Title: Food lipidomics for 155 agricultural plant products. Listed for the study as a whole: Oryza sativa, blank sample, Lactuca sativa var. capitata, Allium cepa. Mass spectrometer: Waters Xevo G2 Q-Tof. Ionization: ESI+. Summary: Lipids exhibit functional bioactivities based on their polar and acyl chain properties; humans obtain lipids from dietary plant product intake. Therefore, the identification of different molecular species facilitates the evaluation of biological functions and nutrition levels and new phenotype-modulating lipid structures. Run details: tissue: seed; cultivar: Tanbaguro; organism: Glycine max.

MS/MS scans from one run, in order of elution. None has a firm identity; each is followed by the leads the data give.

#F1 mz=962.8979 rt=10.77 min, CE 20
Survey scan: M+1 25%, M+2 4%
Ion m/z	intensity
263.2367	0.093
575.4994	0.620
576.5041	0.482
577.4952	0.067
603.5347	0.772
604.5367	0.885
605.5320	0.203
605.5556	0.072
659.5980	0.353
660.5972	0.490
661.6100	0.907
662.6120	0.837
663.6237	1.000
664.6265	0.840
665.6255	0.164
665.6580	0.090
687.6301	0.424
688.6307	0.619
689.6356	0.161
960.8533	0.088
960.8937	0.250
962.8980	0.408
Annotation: The ion is C61H118NO6+. What was isolated is the M+2 isotope of that ion.

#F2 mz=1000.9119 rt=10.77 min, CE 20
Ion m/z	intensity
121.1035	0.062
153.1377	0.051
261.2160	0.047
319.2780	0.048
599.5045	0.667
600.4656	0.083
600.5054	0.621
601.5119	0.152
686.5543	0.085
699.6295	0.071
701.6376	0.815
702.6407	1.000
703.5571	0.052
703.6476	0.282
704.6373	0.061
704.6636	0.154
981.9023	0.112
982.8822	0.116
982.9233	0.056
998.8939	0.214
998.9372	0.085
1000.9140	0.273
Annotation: The ion is C64H120NO6+. Class: Glycerolipids. What was isolated is the M+2 isotope of that ion. Confidence 0.93.

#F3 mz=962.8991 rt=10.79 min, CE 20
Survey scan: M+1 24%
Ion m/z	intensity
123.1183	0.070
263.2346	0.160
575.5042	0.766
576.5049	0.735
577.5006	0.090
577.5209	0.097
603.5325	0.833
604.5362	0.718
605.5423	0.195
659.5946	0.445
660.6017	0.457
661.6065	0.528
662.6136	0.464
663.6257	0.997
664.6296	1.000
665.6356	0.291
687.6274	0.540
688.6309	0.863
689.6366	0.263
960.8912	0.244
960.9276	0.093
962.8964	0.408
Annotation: The ion is C61H118NO6+. What was isolated is the M+2 isotope of that ion.

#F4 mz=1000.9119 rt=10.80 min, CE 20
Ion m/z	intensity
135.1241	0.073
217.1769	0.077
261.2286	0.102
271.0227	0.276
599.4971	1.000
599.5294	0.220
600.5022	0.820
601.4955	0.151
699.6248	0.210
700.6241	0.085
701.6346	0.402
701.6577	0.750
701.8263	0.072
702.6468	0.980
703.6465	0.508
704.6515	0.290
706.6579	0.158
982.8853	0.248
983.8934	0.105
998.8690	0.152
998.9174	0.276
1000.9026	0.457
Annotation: The ion is C64H120NO6+. What was isolated is the M+2 isotope of that ion.

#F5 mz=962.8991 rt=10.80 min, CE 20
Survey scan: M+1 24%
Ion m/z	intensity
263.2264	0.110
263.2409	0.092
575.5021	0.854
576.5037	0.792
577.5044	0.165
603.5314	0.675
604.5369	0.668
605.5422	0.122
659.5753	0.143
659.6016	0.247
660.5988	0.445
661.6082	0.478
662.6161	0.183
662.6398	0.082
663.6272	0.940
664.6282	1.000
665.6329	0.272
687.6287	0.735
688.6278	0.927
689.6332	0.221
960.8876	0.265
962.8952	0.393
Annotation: The ion is C61H118NO6+. Class: Glycerolipids. What was isolated is the M+2 isotope of that ion. Confidence 0.94.

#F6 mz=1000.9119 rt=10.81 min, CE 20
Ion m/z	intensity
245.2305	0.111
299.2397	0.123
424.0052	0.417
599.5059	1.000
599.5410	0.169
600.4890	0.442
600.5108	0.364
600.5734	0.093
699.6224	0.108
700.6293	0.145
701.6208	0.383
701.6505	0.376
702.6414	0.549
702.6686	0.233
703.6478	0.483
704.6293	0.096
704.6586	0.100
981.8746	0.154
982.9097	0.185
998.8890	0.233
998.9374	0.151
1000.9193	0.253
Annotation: The ion is C64H120NO6+. Class: Glycerolipids. What was isolated is the M+2 isotope of that ion. Confidence 0.91.

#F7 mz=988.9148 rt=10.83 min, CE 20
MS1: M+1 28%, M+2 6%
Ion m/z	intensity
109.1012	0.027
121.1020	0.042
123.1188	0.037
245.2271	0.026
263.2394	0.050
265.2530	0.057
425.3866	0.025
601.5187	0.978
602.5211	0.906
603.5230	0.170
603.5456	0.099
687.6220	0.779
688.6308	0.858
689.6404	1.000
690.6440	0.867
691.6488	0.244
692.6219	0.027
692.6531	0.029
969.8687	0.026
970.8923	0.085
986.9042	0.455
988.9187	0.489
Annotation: The ion is C63H120NO6+. Class: Glycerolipids. What was isolated is the M+2 isotope of that ion. Confidence 0.96.

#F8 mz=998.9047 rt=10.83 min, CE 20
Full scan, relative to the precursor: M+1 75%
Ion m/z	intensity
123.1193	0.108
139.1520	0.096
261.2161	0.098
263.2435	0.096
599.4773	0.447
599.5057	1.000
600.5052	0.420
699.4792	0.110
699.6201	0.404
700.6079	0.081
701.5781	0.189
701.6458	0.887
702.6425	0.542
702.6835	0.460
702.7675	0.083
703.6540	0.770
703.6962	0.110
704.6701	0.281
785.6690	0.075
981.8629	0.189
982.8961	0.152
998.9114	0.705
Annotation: Tentative composition C64H120NO6+. This scan alone may not settle the call. Confidence 0.82.
Peak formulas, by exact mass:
  599.5057 C39H67O4+
  699.6201 C45H81NO4+•
  701.6458 C46H85O4+
  702.6425 C45H84NO4+
  703.6962 C47H91O3+
  785.6690 C50H89O6+
  982.8961 C64H118O6+•
  998.9114 C64H120NO6+ (precursor)

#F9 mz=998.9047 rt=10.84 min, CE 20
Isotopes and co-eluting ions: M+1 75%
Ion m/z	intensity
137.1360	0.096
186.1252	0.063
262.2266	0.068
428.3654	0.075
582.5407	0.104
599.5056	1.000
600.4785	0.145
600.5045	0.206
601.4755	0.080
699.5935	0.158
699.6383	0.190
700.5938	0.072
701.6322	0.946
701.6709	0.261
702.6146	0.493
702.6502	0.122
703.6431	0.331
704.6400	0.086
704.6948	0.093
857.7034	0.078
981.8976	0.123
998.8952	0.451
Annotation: Tentative composition C64H120NO6+. Class: Glycerolipids. Confidence 0.84.
Peak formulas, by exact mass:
  582.5407 C40H70O2+•
  599.5056 C39H67O4+
  600.4785 C38H64O5+•
  699.5935 C45H79O5+
  701.6322 C45H83NO4+•
  701.6709 C46H87NO3+•
  702.6146 C45H82O5+•
  702.6502 C46H86O4+•
  703.6431 C45H85NO4+•
  704.6948 C46H90NO3+

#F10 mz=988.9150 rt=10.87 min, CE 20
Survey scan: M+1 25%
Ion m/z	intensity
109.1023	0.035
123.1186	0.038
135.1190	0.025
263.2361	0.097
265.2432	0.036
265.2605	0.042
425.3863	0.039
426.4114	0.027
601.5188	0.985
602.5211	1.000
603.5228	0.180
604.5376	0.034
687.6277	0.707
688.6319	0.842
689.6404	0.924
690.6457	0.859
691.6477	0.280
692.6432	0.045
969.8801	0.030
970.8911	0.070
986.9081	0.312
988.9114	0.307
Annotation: The ion is C63H120NO6+. What was isolated is the M+2 isotope of that ion.

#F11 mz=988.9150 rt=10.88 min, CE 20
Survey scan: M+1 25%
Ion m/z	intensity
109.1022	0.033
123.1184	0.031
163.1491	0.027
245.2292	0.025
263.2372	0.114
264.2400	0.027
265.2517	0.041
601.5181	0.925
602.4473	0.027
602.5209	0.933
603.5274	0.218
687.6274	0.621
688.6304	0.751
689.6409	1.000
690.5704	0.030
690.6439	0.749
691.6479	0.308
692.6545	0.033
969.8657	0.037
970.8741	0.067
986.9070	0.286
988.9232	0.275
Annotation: The ion is C63H120NO6+. Class: Glycerolipids. What was isolated is the M+2 isotope of that ion. Confidence 0.94.

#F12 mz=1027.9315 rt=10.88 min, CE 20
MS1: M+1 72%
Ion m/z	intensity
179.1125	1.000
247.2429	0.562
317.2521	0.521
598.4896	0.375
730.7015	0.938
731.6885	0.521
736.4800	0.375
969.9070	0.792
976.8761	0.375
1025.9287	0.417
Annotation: Tentative composition C65H123N2O6+. Another ion of the same compound would help confirm this.

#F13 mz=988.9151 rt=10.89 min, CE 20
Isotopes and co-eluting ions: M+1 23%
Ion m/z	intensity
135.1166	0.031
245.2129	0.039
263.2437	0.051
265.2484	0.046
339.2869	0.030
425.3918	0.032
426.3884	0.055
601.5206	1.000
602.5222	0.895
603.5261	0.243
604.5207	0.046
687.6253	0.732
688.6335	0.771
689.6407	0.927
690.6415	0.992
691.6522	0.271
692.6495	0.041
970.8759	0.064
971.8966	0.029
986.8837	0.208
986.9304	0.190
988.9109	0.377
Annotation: The ion is C63H120NO6+. Class: Glycerolipids. What was isolated is the M+2 isotope of that ion. Confidence 0.97.

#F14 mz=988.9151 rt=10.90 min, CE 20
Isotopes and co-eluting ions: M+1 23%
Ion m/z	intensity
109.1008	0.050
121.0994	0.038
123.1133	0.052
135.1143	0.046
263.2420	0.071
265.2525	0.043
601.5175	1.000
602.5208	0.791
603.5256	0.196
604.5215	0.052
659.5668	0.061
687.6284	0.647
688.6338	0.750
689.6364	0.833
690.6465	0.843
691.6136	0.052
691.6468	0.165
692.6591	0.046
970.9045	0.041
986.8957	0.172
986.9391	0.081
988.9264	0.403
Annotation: The ion is C63H120NO6+. What was isolated is the M+2 isotope of that ion.

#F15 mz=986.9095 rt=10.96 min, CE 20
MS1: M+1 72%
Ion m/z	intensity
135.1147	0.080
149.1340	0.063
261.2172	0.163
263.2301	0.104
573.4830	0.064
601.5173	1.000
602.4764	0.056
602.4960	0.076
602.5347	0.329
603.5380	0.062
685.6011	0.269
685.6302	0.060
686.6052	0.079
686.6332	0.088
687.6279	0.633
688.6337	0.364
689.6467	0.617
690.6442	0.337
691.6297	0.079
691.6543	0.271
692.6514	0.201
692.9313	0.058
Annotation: The ion is C63H120NO6+. This scan alone may not settle the call. Confidence 0.95.
Peak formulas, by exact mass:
  601.5173 C39H69O4+
  602.5347 C35H72NO6+
  685.6011 C44H79NO4+•
  685.6302 C42H85O6+
  686.6332 C41H84NO6+
  687.6279 C45H83O4+
  688.6337 C45H84O4+•
  689.6467 C45H85O4+
  692.6514 C44H86NO4+

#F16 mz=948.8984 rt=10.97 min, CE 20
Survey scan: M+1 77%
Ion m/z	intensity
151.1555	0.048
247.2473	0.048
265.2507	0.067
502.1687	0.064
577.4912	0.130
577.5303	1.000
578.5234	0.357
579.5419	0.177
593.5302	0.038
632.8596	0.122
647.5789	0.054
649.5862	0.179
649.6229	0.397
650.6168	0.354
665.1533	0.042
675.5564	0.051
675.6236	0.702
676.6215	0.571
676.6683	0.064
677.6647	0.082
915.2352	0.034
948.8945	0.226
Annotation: The ion is C60H118NO6+. This scan alone may not settle the call.

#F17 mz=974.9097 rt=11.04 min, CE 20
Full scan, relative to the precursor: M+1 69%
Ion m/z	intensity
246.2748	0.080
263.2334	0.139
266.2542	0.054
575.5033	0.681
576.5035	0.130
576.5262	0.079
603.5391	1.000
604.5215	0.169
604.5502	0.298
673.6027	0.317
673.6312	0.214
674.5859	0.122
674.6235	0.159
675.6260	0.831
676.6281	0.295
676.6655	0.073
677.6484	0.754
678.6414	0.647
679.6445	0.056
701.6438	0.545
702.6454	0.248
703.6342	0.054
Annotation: The ion is C62H120NO6+. Class: Glycerolipids. Confidence 0.99.
Peak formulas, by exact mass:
  575.5033 C37H67O4+
  604.5502 C35H74NO6+
  673.6027 C43H79NO4+•
  673.6312 C41H85O6+
  674.5859 C43H78O5+•
  674.6235 C44H82O4+•
  675.6260 C44H83O4+
  677.6484 C44H85O4+
  678.6414 C43H84NO4+
  701.6438 C46H85O4+

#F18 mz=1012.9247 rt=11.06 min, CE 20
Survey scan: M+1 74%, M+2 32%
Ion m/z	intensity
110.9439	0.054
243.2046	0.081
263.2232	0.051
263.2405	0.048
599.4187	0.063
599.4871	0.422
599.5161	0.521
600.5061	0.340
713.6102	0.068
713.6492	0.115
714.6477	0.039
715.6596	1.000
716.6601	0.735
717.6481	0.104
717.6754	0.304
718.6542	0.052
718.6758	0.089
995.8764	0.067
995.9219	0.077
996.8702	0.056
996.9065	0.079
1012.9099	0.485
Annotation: The ion is C65H122NO6+. Class: Glycerolipids. This scan alone may not settle the call. Confidence 0.96.
Peak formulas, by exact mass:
  263.2232 C14H31O4+
  599.4871 C38H65NO4+•
  713.6102 C46H81O5+
  715.6596 C47H87O4+
  717.6754 C47H89O4+

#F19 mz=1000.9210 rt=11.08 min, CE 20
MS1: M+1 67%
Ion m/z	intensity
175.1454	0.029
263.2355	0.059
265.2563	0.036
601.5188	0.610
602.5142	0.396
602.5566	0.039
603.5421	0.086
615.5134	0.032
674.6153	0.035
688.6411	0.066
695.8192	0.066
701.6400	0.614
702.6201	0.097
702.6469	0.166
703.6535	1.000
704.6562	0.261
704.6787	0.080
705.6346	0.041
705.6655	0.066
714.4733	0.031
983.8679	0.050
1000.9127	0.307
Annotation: The ion is C64H122NO6+. Confidence 1.00.
Peak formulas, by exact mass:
  263.2355 C18H31O+
  601.5188 C39H69O4+
  602.5142 C38H68NO4+
  688.6411 C41H86NO6+
  701.6400 C46H85O4+

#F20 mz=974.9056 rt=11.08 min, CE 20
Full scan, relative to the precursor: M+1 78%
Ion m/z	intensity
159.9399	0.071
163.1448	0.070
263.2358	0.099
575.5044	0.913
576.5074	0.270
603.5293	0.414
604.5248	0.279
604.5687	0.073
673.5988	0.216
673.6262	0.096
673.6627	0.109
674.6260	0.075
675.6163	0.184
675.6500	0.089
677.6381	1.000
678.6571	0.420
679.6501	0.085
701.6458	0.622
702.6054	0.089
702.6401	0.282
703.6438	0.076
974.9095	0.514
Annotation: The ion is C62H120NO6+.

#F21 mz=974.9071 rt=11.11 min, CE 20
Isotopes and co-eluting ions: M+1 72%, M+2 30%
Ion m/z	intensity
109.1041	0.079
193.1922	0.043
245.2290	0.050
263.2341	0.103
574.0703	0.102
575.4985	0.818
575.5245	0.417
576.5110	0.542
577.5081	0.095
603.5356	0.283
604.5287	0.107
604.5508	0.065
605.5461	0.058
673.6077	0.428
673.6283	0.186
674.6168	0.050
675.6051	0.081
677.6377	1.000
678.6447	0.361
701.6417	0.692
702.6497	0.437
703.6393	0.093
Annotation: The ion is C62H120NO6+. This scan alone may not settle the call.

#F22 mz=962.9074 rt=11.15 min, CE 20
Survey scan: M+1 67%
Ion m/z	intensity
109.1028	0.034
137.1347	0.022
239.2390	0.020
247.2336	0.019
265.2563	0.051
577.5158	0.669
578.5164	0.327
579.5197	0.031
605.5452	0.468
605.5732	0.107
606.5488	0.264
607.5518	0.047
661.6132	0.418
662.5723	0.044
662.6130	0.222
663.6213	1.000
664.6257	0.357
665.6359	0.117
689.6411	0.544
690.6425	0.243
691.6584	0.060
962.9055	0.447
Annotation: The ion is C61H120NO6+. Confidence 1.00.
Peak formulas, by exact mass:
  577.5158 C37H69O4+
  606.5488 C38H72NO4+
  661.6132 C43H81O4+
  689.6411 C45H85O4+
  691.6584 C45H87O4+
  962.9055 C61H120NO6+ (precursor)
